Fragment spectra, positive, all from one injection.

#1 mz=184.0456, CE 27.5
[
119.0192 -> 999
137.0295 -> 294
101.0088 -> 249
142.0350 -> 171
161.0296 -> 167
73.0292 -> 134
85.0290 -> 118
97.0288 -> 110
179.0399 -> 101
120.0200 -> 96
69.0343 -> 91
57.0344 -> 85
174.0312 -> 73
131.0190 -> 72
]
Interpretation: Mass differences fit C2H2O to 142.0350. No formula scored well. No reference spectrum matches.

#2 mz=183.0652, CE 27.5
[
95.0497 -> 999 <C6H7O+ loss of C3H4O3>
123.0443 -> 729 <C7H7O2+ loss of C2H4O2>
81.0706 -> 599 <C6H9+ loss of C3H2O4>
93.0704 -> 464 <C7H9+ loss of C2H2O4>
67.0551 -> 358 <C5H7+ loss of C4H4O4>
140.0468 -> 287 <C7H8O3+•>
119.0858 -> 280
95.0861 -> 244 <C7H11+ loss of C2O4>
109.1015 -> 238
91.0548 -> 187 <C7H7+ loss of C2H4O4>
155.0703 -> 179 <C8H11O3+ loss of CO>
79.0549 -> 154 <C6H7+ loss of C3H4O4>
137.0961 -> 140
123.0806 -> 116
]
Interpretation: [M+H]+ of C9H10O4; best candidate, uncertain: Syringaldehyde, COc1cc(C=O)cc(OC)c1O. Likely class: Phenols. Confidence 0.70.
Chance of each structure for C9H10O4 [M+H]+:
- Syringaldehyde, COc1cc(C=O)cc(OC)c1O (0.70)
- something else (0.30)

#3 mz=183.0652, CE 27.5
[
95.0496 -> 999 <C6H7O+ loss of C3H4O3>
123.0442 -> 659 <C7H7O2+ loss of C2H4O2>
109.0651 -> 573 <C7H9O+ loss of C2H2O3>
81.0705 -> 374 <C6H9+ loss of C3H2O4>
67.0550 -> 304 <C5H7+ loss of C4H4O4>
183.0653 -> 265 <C9H11O4+ (precursor)>
91.0548 -> 249 <C7H7+ loss of C2H4O4>
140.0468 -> 221 <C7H8O3+•>
93.0704 -> 197 <C7H9+ loss of C2H2O4>
137.0597 -> 195 <C8H9O2+ loss of CH2O2>
79.0549 -> 183 <C6H7+ loss of C3H4O4>
155.0702 -> 139 <C8H11O3+ loss of CO>
151.0753 -> 125
95.0860 -> 115 <C7H11+ loss of C2O4>
]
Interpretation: Ion formula probably C9H11O4+. The call may need more than this one scan. Confidence 0.78.
Chance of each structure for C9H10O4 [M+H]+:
- Syringaldehyde, COc1cc(C=O)cc(OC)c1O (0.56)
- something else (0.44)

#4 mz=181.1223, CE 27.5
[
116.9862 -> 999
98.9759 -> 869
134.9966 -> 854
111.0444 -> 582 <C6H7O2+ loss of C5H10>
125.0599 -> 502 <C7H9O2+ loss of C4H8>
163.1118 -> 393 <C11H15O+ loss of H2O>
181.1223 -> 341 <C11H17O2+ (precursor)>
107.0860 -> 321 <C8H11+ loss of C3H6O2>
55.0551 -> 265 <C4H7+ loss of C7H10O2>
83.0499 -> 253 <C5H7O+ loss of C6H10O>
93.0705 -> 244 <C7H9+ loss of C4H8O2>
56.9657 -> 195
135.0806 -> 191 <C9H11O+ loss of C2H6O>
135.1169 -> 183 <C10H15+ loss of CH2O2>
]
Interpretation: Likely formula C11H16O2 ([M+H]+, ion C11H17O2+). Confidence 0.75.
Chance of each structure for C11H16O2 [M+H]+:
- Dihydroactinidiolide, CC1(C)CCCC2(C)OC(=O)C=C12 (0.09)
- 4-(4-methylpent-3-enyl)-2,3-dihydropyran-6-one, CC(C)=CCCC1=CC(=O)OCC1 (0.07)
- 3-hexyl-5-methylidenefuran-2-one, C=C1C=C(CCCCCC)C(=O)O1 (0.05)
- something else (0.79)

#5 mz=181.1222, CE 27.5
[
98.9758 -> 999
116.9862 -> 914
134.9965 -> 832
93.0704 -> 620 <C7H9+ loss of C4H8O2>
79.0549 -> 551 <C6H7+ loss of C5H10O2>
67.0550 -> 488 <C5H7+ loss of C6H10O2>
83.0498 -> 425 <C5H7O+ loss of C6H10O>
135.1168 -> 386 <C10H15+ loss of CH2O2>
81.0705 -> 380 <C6H9+ loss of C5H8O2>
107.0859 -> 323 <C8H11+ loss of C3H6O2>
163.1117 -> 309 <C11H15O+ loss of H2O>
91.0548 -> 292 <C7H7+ loss of C4H10O2>
121.1014 -> 289 <C9H13+ loss of C2H4O2>
181.1223 -> 274 <C11H17O2+ (precursor)>
]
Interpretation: Likely formula C11H16O2 ([M+H]+, ion C11H17O2+). Confidence 0.74.
Chance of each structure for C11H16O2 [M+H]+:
- Dihydroactinidiolide, CC1(C)CCCC2(C)OC(=O)C=C12 (0.09)
- 4-(4-methylpent-3-enyl)-2,3-dihydropyran-6-one, CC(C)=CCCC1=CC(=O)OCC1 (0.07)
- 3-hexyl-5-methylidenefuran-2-one, C=C1C=C(CCCCCC)C(=O)O1 (0.05)
- something else (0.79)

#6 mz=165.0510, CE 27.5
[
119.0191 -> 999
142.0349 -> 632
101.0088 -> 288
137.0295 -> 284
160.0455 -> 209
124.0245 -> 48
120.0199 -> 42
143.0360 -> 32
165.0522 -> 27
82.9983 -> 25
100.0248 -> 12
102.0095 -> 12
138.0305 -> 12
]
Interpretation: Likely magnesium adduct ion: MgC6H9N2O2+. Confidence 0.76.

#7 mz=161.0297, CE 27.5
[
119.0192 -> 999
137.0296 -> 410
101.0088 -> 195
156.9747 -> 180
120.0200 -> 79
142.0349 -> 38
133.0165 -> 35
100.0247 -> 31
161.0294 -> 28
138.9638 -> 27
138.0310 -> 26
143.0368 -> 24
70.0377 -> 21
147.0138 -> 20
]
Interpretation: Likely magnesium adduct ion: MgC4H9O5+. Confidence 0.83.

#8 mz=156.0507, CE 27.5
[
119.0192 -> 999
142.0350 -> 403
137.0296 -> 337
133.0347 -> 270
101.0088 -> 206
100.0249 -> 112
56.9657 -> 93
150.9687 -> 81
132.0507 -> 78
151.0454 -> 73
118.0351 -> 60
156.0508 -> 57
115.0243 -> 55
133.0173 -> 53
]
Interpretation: Likely magnesium adduct ion: MgC5H10NO3+. Confidence 0.52.

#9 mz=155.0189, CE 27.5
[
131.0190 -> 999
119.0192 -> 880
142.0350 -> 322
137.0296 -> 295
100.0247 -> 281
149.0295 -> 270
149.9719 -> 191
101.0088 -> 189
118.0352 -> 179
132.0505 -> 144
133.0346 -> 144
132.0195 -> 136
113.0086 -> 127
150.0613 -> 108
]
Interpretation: Likely magnesium adduct ion: MgC5H7O4+. Confidence 0.57.

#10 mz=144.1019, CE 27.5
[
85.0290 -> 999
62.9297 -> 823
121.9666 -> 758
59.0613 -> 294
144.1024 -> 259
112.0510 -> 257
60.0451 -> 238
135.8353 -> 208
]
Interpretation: The ion is C7H14NO2+. Some main peaks are unassigned, so the spectrum may be mixed.

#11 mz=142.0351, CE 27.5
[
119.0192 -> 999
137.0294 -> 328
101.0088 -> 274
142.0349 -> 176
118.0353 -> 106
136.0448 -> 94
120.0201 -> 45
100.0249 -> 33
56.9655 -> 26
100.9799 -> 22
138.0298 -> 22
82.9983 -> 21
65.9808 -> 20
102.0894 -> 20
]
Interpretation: Likely magnesium adduct ion: MgC4H8NO3+. Confidence 0.95.

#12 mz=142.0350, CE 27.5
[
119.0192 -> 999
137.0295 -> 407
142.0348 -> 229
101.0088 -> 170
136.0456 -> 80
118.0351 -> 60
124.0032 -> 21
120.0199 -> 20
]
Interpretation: Likely magnesium adduct ion: MgC4H8NO3+. Confidence 0.95.

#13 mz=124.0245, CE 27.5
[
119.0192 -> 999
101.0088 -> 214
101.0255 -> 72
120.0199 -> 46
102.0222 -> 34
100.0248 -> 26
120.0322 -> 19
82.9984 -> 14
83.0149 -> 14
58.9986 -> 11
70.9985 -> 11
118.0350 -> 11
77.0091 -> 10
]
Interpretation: Likely magnesium adduct ion: MgC4H6NO2+. Confidence 0.91.

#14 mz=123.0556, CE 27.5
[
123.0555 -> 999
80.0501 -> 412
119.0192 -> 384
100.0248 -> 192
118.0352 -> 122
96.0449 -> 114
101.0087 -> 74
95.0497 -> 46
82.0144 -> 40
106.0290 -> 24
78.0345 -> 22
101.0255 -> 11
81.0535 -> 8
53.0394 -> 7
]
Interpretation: Likely Nicotinamide, NC(=O)c1cccnc1 (C6H6N2O, [M+H]+).

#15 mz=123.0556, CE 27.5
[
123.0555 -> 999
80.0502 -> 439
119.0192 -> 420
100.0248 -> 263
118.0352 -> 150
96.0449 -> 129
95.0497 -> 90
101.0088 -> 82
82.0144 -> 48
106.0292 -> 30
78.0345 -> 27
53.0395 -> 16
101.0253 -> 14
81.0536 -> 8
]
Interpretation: Likely Nicotinamide, NC(=O)c1cccnc1 (C6H6N2O, [M+H]+).

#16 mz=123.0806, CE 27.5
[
95.0496 -> 999 <C6H7O+ loss of C2H4>
67.0550 -> 918 <C5H7+ loss of C3H4O>
95.0860 -> 798 <C7H11+ loss of CO>
123.0807 -> 586 <C8H11O+ (precursor)>
81.0705 -> 351 <C6H9+ loss of C2H2O>
108.0574 -> 231 <C7H8O+•>
55.0551 -> 196 <C4H7+ loss of C4H4O>
79.0549 -> 173 <C6H7+ loss of C2H4O>
53.0395 -> 147 <C4H5+ loss of C4H6O>
93.0704 -> 138 <C7H9+ loss of CH2O>
80.0502 -> 111
105.0702 -> 103 <C8H9+ loss of H2O>
65.0394 -> 60 <C5H5+ loss of C3H6O>
105.0451 -> 55
]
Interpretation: Likely formula C8H10O ([M+H]+, ion C8H11O+). Confidence 0.74.

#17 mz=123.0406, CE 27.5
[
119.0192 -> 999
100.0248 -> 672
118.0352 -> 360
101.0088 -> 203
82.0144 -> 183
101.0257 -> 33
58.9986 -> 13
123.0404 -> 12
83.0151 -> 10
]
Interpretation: Likely magnesium adduct ion: MgC4H7N2O+. Confidence 0.82.

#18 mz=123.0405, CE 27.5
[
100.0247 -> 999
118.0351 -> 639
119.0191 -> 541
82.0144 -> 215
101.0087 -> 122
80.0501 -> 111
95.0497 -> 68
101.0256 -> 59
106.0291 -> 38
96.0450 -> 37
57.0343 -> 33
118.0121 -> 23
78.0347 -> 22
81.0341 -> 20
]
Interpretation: Likely magnesium adduct ion: MgC4H7N2O+. Confidence 0.82.

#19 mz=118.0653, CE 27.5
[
95.0497 -> 999
91.0548 -> 939 <C7H7+ loss of HCN>
118.0654 -> 879 <C8H8N+ (precursor)>
53.0395 -> 659 <C4H5+ loss of C4H3N>
105.0451 -> 287
77.0392 -> 125 <C6H5+ loss of C2H3N>
51.0237 -> 78 <C4H3+ loss of C4H5N>
65.0393 -> 78 <C5H5+ loss of C3H3N>
109.0651 -> 66
81.0341 -> 58
96.0529 -> 34
55.0187 -> 29
50.0162 -> 22
]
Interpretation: Ion formula probably C8H8N+. Confidence 0.64.

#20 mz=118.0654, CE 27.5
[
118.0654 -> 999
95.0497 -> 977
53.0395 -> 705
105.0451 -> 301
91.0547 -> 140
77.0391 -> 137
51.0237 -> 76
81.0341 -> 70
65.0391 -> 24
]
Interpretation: Ion formula probably C8H8N+.

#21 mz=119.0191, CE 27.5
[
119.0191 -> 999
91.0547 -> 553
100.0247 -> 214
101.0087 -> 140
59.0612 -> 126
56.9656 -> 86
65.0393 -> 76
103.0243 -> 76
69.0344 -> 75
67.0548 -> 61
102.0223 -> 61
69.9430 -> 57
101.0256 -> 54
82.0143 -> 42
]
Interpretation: Mass differences fit H2O to 101.0087. No formula scored well. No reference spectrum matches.

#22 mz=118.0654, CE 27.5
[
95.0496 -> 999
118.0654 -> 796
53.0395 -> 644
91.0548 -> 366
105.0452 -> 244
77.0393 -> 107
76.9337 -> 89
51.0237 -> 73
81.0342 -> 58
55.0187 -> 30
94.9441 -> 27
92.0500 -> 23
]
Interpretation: Ion formula probably C8H8N+.

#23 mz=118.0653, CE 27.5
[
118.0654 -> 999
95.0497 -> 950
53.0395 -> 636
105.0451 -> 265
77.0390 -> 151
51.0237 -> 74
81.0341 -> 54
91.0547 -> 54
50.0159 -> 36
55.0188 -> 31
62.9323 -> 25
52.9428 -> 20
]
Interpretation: The ion is C8H8N+.

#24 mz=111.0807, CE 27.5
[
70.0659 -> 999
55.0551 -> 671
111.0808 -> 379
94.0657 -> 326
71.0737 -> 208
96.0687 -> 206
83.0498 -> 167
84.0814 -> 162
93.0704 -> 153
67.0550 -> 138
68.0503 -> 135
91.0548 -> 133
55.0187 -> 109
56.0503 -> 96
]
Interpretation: Mass differences fit H2O to 93.0704, C2H4 to 83.0498, C4H8 to 55.0187. Fragments with one fitting formula: 93.0704 C7H9+, 83.0498 C5H7O+. No formula scored well. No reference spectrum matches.

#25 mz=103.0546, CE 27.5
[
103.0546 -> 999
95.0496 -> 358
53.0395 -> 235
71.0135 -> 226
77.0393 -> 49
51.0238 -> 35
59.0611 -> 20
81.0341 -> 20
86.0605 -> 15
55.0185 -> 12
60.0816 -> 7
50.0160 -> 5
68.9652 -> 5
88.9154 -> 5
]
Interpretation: Ion formula probably C8H7+. The call may need more than this one scan.

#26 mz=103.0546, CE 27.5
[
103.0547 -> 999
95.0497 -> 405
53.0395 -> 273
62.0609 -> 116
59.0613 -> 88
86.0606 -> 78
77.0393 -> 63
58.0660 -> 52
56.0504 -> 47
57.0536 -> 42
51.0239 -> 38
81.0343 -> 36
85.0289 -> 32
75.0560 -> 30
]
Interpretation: Ion formula probably C8H7+. The call may need more than this one scan.

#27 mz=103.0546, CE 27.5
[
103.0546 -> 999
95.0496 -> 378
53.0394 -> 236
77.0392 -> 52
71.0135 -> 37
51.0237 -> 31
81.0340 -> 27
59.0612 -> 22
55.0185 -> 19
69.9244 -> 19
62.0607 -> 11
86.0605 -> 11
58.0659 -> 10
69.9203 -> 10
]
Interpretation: The ion is C8H7+.

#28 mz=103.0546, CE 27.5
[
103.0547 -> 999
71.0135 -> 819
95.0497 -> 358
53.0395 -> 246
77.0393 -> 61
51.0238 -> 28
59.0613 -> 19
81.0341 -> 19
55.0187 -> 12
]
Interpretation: Ion formula probably C8H7+. The call may need more than this one scan.

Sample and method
Source given for the study: Lonicera japonica
Instrument: Q Exactive
Data set: Reference metabolome of Lonicera japonica, several tissues, redundant spectra removed
